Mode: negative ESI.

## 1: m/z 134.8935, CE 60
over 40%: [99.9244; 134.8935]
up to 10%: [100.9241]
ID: Likely inorganic or metal-containing ion. This scan alone may not settle the call. Estimated probability 0.78. RT = 588 s

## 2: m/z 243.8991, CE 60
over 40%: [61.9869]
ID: Likely inorganic or metal-containing ion. Estimated probability 0.65. RT = 544 s

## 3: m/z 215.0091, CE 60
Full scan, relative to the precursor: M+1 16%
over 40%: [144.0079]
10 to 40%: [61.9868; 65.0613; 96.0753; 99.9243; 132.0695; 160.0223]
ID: Likely inorganic or metal-containing ion. Estimated probability 0.80. RT = 573 s

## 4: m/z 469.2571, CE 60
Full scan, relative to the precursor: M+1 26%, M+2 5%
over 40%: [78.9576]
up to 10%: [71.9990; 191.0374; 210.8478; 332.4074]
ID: Best ion formula, uncertain: C21H42O9P-. RT = 539 s

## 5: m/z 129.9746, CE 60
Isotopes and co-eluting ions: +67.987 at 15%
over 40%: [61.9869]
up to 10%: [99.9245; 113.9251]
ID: Likely inorganic or metal-containing ion. Estimated probability 0.80. RT = 595 s

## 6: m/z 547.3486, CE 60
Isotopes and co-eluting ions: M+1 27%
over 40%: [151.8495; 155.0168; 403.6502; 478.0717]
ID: Best ion formula, uncertain: C28H51O10-. This scan alone may not settle the call. Much of the strong signal is not assigned to this ion. RT = 569 s

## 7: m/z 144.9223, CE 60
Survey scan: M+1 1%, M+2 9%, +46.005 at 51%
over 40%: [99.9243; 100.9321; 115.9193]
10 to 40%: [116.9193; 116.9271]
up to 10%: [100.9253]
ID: Likely inorganic or metal-containing ion. Estimated probability 0.80. RT = 565 s

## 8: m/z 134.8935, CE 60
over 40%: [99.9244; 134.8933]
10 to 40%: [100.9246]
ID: Likely inorganic or metal-containing ion. This scan alone may not settle the call. Estimated probability 0.78. RT = 559 s

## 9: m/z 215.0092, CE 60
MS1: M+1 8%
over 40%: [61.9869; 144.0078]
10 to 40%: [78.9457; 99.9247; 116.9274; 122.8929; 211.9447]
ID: Likely inorganic or metal-containing ion. Estimated probability 0.80. RT = 598 s

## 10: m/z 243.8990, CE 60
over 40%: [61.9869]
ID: Likely inorganic or metal-containing ion. Estimated probability 0.65. RT = 557 s

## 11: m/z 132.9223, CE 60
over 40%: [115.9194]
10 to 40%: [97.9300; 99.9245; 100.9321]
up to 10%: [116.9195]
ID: Likely inorganic or metal-containing ion. Estimated probability 0.80. The spectrum may be mixed. RT = 592 s

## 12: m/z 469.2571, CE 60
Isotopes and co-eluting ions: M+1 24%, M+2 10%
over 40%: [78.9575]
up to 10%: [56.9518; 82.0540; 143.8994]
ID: Best ion formula, uncertain: C21H42O9P-. Much of the strong signal is not assigned to this ion. RT = 588 s

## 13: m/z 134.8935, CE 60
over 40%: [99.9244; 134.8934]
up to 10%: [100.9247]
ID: Likely inorganic or metal-containing ion. This scan alone may not settle the call. Estimated probability 0.78. RT = 601 s

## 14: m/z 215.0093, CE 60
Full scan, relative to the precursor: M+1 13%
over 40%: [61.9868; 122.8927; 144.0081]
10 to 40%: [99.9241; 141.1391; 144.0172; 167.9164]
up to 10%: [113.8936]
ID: Likely inorganic or metal-containing ion. Estimated probability 0.80. RT = 546 s

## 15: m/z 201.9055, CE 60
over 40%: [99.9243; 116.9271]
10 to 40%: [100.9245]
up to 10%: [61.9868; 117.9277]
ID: Likely inorganic or metal-containing ion. Estimated probability 0.80. RT = 594 s

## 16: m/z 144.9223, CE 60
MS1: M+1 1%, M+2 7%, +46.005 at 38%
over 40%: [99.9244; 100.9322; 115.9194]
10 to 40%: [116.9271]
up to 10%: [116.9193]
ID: Likely inorganic or metal-containing ion. Estimated probability 0.80. RT = 586 s

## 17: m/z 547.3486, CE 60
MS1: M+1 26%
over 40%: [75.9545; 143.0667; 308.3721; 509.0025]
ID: Best ion formula, uncertain: C28H51O10-. This scan alone may not settle the call. Much of the strong signal is not assigned to this ion. RT = 586 s

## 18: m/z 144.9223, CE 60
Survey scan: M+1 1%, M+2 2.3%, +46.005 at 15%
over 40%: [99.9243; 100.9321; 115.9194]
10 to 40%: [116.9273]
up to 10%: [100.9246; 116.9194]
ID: Likely inorganic or metal-containing ion. Estimated probability 0.80. RT = 601 s

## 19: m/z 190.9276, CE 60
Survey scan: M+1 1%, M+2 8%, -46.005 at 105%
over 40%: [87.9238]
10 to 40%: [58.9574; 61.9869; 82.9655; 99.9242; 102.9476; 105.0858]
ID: Likely inorganic or metal-containing ion. Estimated probability 0.80. RT = 552 s

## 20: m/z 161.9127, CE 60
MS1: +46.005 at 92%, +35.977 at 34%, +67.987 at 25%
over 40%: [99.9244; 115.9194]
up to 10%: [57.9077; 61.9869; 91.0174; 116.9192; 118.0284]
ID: Likely inorganic or metal-containing ion. Estimated probability 0.80. RT = 542 s

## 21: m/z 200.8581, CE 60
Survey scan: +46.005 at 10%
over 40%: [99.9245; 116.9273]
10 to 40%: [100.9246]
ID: Likely inorganic or metal-containing ion. Estimated probability 0.80. RT = 595 s

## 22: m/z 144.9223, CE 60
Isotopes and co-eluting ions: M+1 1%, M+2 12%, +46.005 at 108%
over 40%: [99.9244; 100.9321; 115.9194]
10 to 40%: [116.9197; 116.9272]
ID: Likely inorganic or metal-containing ion. Estimated probability 0.80. RT = 537 s

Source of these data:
Acquired on: Thermo Q Exactive Orbitrap
Run type: pooled QC
Run details: duration: 2 weeks; chromatography: Reversed phase; ACQUITY UPLC HSS T3 (100 x 2.1mm, 1.8um); material: Feces
Title: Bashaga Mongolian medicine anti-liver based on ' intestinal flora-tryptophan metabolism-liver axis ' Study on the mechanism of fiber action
